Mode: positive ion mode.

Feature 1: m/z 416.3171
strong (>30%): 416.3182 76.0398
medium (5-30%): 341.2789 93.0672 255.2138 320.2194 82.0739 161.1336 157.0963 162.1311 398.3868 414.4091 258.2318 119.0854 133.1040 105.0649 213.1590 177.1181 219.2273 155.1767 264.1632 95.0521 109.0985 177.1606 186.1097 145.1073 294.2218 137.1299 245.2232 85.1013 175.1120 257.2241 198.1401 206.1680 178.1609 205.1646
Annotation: Tentative composition C26H42NO3+. Eluted at 9.4 min.

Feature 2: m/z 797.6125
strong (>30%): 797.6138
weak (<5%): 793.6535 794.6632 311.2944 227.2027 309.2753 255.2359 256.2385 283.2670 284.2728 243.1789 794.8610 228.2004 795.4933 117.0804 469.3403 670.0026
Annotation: Tentative composition C44H86NaO10+. This ion alone may not settle the call. Eluted at 9.2 min.

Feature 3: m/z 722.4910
strong (>30%): 495.2652 [C30H40O4P+] 663.4533 [C42H64O4P+ loss of C2H5NO] 439.2039 [C26H32O4P+] 664.4574 327.0785
medium (5-30%): 607.3917 [C38H56O4P+ loss of C6H13NO] 551.3275 [C34H48O4P+ loss of C10H21NO] 383.1388 [C22H24O4P+] 496.2675 440.2094 608.3873 [C37H55NO4P+ loss of C7H14O] 251.0485 665.4500 497.2834 [C30H42O4P+] 685.4333
weak (<5%): 147.1136 552.3286 328.0724 [C17H15NO4P+] 311.2960 384.1485 308.1178 441.2072 663.3561 233.0332 609.3883
Annotation: Tentative composition C44H69NO5P+. (p = 0.58). Eluted at 9.3 min.

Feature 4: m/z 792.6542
strong (>30%): 311.2955 [C20H39O2+] 227.2013 [C14H27O2+] 792.6563 [precursor] 255.2324 [C16H31O2+] 283.2637 [C18H35O2+]
medium (5-30%): 284.2671 256.2355 312.2992 228.2022
weak (<5%): 199.1325 153.1277 513.3413 85.1019 718.6381 661.7007 255.1770 230.2204 284.2312 309.2740 789.5340 311.2511 541.3668 227.1380 81.0318 392.2783 269.2517
Annotation: Tentatively CCCCCCCCCCCCCCCCCC(=O)OCCOCCOCCOCCOCCOCCOCCOC(=O)CCCCCCCCCCC or a related isomer (C44H86O10, [M+NH4]+). Likely class: Glycerolipids. (p = 0.57). Eluted at 9.1 min.
Candidates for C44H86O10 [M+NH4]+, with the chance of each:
  CCCCCCCCCCCCCCCCCC(=O)OCCOCCOCCOCCOCCOCCOCCOC(=O)CCCCCCCCCCC 57%
  none of these 43%

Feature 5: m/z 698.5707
strong (>30%): 416.3168 [C26H42NO3+]
medium (5-30%): 417.3215 341.2865 323.2709 [C24H35+] 121.0997 342.2867 189.1653 135.1161 [C10H15+] 173.1319 [C13H17+] 119.0870
weak (<5%): 158.0823 187.1521 175.1511 191.1376 241.1960 [C18H25+] 311.2977 418.3270 217.1943 213.1661 414.2989 324.2833 334.2423 426.2217 321.2527 145.1054 398.2989 281.2354 81.0700 203.1740
Annotation: Tentative composition C44H76NO5+. This scan alone may not settle the call. (p = 0.74). Eluted at 9.4 min.
Candidates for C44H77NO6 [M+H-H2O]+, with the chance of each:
  CCCCCCCCCCCCCCCCCC(=O)OC1CCC2(C)C(CCC3C2CC(O)C2(C)C(C(C)CCC(=O)NCC(=O)O)CCC32)C1 22%
  none of these 78%

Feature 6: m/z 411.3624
strong (>30%): 411.3618 [precursor] 83.0844 [C6H11+]
medium (5-30%): 97.0634 109.0640 [C7H9O+] 139.1489 [C10H19+] 97.1029
weak (<5%): 163.1512 275.2721 [C20H35+ loss of C9H12O] 98.0685 79.0547 [C6H7+] 117.0676 159.1185 149.1298 327.2751 107.0846 [C8H11+] 147.0821 173.1243 81.0684 123.0823 285.1476 271.2032 219.1764 98.0951 121.0994 160.1224 229.1905 327.3144 137.1348 227.9384 161.0928 147.1166 177.1253 409.3528 267.2100 408.4553 85.1015
Annotation: Tentative composition C29H47O+. This scan alone may not settle the call. (p = 0.87). Eluted at 9.0 min.
Candidates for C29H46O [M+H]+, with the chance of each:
  Stigmasta-4,22-dien-3-one, CCC(C=CC(C)C1CCC2C3CCC4=CC(=O)CCC4(C)C3CCC12C)C(C)C 17%
  C=C(CCC(C)C1CCC2C3CCC4=CC(=O)CCC4(C)C3CCC12C)C(C)(C)C 4%
  CCC(=CCC(C)C)C(C)C1CCC2C3CCC4=CC(=O)CCC4(C)C3CCC12C 4%
  C=C(C)C(C)(C)CCC(C)C1CCC2C3CCC4=CC(=O)CCC4(C)C3CCC12C 3%
  none of these 72%

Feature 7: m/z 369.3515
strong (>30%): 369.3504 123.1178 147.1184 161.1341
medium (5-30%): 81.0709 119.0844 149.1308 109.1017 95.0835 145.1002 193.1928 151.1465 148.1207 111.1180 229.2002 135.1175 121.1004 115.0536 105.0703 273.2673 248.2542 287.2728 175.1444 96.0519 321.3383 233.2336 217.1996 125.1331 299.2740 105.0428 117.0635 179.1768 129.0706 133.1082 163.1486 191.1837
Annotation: Composition C27H45+; not identified further. This scan alone may not settle the call. Eluted at 9.1 min.

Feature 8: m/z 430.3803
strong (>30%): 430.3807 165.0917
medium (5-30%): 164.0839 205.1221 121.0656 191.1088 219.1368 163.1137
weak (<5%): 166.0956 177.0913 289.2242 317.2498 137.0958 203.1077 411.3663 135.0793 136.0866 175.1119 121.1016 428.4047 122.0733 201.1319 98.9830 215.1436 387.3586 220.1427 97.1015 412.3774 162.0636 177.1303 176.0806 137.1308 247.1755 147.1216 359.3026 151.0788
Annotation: Small ions: 165.0917 C10H13O2+, 121.0656 C8H9O+. No confident formula. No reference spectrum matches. Eluted at 9.0 min.

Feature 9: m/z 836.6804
strong (>30%): 311.2953 [C20H39O2+] 227.2011 [C14H27O2+] 283.2635 [C18H35O2+] 255.2321 [C16H31O2+] 836.6812 [precursor]
medium (5-30%): 284.2671 312.2985 256.2359 228.2051
weak (<5%): 313.3012 285.2704 229.2097 283.3044
Annotation: Tentatively CCCCCCCCCCCCCCCCCC(=O)OCCOCCOCCOCCOCCOCCOCCOCCOC(=O)CCCCCCCCCCC or a related isomer (C46H90O11, [M+NH4]+). (p = 0.52). Eluted at 9.0 min.
Candidates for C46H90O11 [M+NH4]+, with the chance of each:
  CCCCCCCCCCCCCCCCCC(=O)OCCOCCOCCOCCOCCOCCOCCOCCOC(=O)CCCCCCCCCCC 52%
  none of these 48%

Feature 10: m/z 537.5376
strong (>30%): 282.2802 [C18H36NO+] 299.3073
medium (5-30%): 281.2963 [C18H37N2+] 537.5374 [precursor] 283.2850 300.3117
weak (<5%): 282.2380 254.2451 223.2224 284.2779 265.2563 303.3197
Annotation: Tentatively N-[2-(hexadecanoylamino)ethyl]hexadecanamide, CCCCCCCCCCCCCCCC(=O)NCCNC(=O)CCCCCCCCCCCCCCC or a related isomer (C34H68N2O2, [M+H]+). (p = 0.67). Eluted at 9.5 min.
Candidates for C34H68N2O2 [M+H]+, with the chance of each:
  N-[2-(hexadecanoylamino)ethyl]hexadecanamide, CCCCCCCCCCCCCCCC(=O)NCCNC(=O)CCCCCCCCCCCCCCC 67%
  none of these 33%

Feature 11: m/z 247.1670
strong (>30%): 124.0865 [C6H10N3+ loss of C6H9N3]
medium (5-30%): 206.1456 207.1396 181.0970 125.0896 123.8885
weak (<5%): 165.1108
Annotation: Composition C12H19N6+; not identified further. This scan alone may not settle the call. (p = 0.97). Eluted at 10.1 min.

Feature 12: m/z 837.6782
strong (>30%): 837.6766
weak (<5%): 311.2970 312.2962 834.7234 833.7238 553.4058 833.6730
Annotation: Tentative composition C48H94NaO9+. This ion alone may not settle the call. Eluted at 9.9 min.

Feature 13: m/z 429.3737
strong (>30%): 165.0913 [C10H13O2+] 429.3741 [precursor]
medium (5-30%): 205.1217 [C13H17O2+] 166.0926 121.0634 164.0816 163.1129 137.0979 149.0999 177.0933 219.1424 427.3921
weak (<5%): 289.2181 135.1199 191.1056 147.1137 135.0815 136.0865 175.1172 303.2313 151.0644 173.0995 219.2116 177.1302 115.0534 269.2291 271.1953 273.2503 111.1179 116.0619 157.0632 276.1130 85.0983 203.1100 412.3938 83.0910
Annotation: Tentative composition C29H49O2+. This scan alone may not settle the call. (p = 0.83). Eluted at 9.0 min.

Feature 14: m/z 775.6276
strong (>30%): 255.2323 [C16H31O2+] 283.2641 [C18H35O2+] 227.2014 [C14H27O2+] 311.2957 [C20H39O2+]
medium (5-30%): 284.2676 256.2370 312.2997 228.2053
weak (<5%): 313.3029
Annotation: Tentative composition C44H87O10+. This ion alone may not settle the call. (p = 0.81). Eluted at 9.1 min.

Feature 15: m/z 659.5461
strong (>30%): 283.2639 [C18H35O2+] 227.2012 [C14H27O2+] 255.2328 [C16H31O2+]
medium (5-30%): 284.2682 228.2047 256.2363 311.2942 [C20H39O2+] 199.1700 [C12H23O2+]
Annotation: Tentative composition C38H75O8+. This ion alone may not settle the call. (p = 0.73). Eluted at 8.9 min.

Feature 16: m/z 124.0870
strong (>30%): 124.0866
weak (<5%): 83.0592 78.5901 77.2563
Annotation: Composition C6H10N3+; not identified further. This scan alone may not settle the call. Eluted at 10.1 min.

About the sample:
Organism or sample type: Homo sapiens
Acquired on: maXis
Study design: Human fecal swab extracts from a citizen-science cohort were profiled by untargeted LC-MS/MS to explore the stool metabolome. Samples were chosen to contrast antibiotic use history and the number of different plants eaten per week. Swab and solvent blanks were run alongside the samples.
Extract: 90% ethanol
Material: feces (swab extract)
Study: AMG 500 09202016
MassIVE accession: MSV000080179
